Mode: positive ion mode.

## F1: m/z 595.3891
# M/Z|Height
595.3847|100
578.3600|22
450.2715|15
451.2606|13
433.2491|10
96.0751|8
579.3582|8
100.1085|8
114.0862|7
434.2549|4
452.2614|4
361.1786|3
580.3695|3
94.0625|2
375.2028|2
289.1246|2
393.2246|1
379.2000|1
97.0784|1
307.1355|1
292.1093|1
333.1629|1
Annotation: Mass differences fit NH3 to 578.3600. Candidate ion formulas, none certain: C34H51N4O5+ (78% of fragment height); C27H55N4O10+ (78% of fragment height). Retention time: 483 s.

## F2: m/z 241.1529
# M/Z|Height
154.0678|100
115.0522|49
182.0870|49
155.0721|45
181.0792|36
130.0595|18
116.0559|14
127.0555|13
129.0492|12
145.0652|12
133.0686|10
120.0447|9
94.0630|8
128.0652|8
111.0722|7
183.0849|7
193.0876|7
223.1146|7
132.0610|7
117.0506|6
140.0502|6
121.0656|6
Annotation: No annotation. Retention time: 461 s.

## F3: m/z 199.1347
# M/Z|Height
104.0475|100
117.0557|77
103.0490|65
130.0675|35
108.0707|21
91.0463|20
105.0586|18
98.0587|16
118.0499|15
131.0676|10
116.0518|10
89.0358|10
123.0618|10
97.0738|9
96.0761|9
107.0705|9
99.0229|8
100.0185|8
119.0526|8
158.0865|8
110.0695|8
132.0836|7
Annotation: Mass differences fit C3H9NO2 to 108.0707. By mass alone: 107.0705 C4H11O3+. Retention time: 455 s.

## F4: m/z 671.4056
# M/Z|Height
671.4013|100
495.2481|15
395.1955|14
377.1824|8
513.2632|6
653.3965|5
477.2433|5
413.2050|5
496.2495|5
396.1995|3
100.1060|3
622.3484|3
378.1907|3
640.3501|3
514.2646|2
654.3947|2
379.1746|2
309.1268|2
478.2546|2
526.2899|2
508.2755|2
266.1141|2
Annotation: Mass differences fit H2O to 653.3965. Candidate ion formulas, none certain: C36H55N4O8+ (95% of fragment height); C41H55N2O6+ (92% of fragment height). Retention time: 481 s.

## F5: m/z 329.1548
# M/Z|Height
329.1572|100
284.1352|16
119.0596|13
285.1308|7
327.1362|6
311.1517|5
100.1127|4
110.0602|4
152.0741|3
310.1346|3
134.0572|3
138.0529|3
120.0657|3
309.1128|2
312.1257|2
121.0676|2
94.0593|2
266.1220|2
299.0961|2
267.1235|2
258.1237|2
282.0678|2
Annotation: Mass differences fit NH3 to 312.1257. By mass alone: 100.1127 C6H14N+. Retention time: 454 s.

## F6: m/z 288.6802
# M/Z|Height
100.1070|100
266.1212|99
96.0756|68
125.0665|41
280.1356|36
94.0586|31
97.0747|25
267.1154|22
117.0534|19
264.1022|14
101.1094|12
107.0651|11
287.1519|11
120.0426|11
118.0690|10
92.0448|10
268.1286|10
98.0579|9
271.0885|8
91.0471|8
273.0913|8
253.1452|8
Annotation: Not annotated. Retention time: 494 s.

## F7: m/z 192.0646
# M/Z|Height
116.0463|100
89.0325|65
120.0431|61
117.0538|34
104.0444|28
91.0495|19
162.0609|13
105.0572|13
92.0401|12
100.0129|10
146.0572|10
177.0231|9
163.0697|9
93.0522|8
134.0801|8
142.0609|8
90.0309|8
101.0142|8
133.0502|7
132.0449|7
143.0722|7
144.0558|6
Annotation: Mass differences fit CH2O2 to 146.0572. Retention time: 447 s.

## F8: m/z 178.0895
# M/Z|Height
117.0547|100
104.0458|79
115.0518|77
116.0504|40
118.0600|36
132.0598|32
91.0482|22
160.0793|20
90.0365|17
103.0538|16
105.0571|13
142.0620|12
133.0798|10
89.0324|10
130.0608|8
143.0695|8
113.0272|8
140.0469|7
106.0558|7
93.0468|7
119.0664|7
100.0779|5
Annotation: Mass differences fit H2O to 160.0793. Retention time: 457 s.

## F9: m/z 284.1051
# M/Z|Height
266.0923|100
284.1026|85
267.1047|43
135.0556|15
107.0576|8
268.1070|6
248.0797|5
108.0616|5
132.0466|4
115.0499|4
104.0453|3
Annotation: Mass differences fit H2O to 266.0923. Candidate ion formulas, none certain: C13H19NO4P+ (61% of fragment height). Top candidate: [M+H]+ of C13H18NO4P. Retention time: 476 s.

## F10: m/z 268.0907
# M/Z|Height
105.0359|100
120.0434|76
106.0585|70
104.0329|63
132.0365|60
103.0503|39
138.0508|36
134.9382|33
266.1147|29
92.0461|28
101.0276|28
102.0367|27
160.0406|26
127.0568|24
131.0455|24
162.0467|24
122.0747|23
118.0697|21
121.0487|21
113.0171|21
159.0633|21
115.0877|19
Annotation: By mass alone: 115.0877 C5H11N2O+, 104.0329 C3H6NO3+. Retention time: 501 s.

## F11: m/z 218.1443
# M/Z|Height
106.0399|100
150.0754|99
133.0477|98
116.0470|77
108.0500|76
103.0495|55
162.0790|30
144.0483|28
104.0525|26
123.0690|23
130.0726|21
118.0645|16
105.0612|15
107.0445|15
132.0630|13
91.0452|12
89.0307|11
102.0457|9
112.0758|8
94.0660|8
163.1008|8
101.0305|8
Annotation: No annotation. Retention time: 503 s.

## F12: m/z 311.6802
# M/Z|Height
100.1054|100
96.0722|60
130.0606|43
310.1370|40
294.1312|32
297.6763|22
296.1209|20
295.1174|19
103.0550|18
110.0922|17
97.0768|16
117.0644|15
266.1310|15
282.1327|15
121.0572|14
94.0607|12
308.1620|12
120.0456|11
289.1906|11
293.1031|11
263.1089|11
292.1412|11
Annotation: By mass alone: 103.0550 C8H7+. Retention time: 482 s.

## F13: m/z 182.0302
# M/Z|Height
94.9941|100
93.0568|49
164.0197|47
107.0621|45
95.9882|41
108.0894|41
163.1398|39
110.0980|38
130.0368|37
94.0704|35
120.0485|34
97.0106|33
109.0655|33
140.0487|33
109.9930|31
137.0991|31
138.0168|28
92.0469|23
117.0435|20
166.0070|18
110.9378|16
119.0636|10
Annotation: Mass differences fit H2O to 164.0197. Retention time: 510 s.

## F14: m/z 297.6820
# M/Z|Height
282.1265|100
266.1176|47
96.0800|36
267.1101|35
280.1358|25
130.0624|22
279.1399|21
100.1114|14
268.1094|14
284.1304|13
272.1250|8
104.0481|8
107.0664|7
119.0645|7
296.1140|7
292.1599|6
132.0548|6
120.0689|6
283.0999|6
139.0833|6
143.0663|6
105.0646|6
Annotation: No annotation. Retention time: 479 s.

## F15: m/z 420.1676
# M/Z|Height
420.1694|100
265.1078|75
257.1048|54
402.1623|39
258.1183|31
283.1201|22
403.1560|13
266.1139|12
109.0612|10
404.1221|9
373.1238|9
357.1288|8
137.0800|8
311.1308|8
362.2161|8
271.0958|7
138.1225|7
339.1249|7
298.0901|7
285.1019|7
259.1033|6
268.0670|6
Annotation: Unknown. Retention time: 514 s.

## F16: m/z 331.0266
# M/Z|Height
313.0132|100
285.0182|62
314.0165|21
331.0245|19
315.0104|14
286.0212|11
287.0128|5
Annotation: Mass differences fit H2O to 313.0132, CH2O2 to 285.0182. Retention time: 472 s.

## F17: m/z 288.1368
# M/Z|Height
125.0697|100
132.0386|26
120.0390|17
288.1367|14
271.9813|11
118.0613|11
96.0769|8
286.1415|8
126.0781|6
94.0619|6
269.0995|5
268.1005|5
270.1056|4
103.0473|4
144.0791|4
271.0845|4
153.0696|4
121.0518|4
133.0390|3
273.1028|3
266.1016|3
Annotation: Tentative composition C15H18N3O3+. A better scan would help confirm this. Estimated probability 0.76. Retention time: 508 s.

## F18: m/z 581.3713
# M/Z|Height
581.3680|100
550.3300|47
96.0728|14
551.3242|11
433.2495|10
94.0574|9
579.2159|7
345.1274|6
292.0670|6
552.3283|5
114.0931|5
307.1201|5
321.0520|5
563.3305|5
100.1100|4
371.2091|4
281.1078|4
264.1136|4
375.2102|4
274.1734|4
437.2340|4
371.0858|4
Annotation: Mass differences fit CH5N to 550.3300. By mass alone: 114.0931 C6H12NO+. Retention time: 485 s.

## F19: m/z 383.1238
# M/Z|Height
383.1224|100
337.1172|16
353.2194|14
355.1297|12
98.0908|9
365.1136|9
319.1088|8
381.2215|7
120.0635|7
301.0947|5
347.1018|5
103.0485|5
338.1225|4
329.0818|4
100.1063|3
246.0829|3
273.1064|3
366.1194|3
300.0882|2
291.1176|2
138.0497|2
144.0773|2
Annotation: Mass differences fit H2O to 365.1136, CO to 355.1297, CH2O2 to 337.1172, CH2O2 + H2O to 319.1088. Retention time: 514 s.

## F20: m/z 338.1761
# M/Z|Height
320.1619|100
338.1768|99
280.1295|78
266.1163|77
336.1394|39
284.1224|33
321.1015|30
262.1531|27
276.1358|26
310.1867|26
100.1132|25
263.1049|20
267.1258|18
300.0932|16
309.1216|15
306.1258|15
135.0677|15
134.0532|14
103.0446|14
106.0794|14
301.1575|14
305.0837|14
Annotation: Tentative composition C21H24NO3+. Retention time: 491 s.

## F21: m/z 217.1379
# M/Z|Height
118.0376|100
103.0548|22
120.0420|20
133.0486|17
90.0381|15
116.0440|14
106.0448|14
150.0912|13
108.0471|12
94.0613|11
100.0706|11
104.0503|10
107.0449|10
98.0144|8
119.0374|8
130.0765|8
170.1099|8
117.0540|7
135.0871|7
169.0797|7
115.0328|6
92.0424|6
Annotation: Unknown. Retention time: 509 s.

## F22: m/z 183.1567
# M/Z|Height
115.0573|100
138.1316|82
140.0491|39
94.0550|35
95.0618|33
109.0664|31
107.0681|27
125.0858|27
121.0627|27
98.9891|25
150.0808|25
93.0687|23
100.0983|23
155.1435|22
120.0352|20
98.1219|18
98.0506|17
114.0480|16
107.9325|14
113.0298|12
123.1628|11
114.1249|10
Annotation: No confident match or formula. Retention time: 467 s.

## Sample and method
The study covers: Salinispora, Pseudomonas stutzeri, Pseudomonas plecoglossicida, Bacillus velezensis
Mass spectrometer: micrOTOF-Q II
Preparation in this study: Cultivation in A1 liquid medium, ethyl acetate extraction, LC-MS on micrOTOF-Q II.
Sample metadata: material: culture extract; medium: A1 liquid medium; extract: ethyl acetate
Title: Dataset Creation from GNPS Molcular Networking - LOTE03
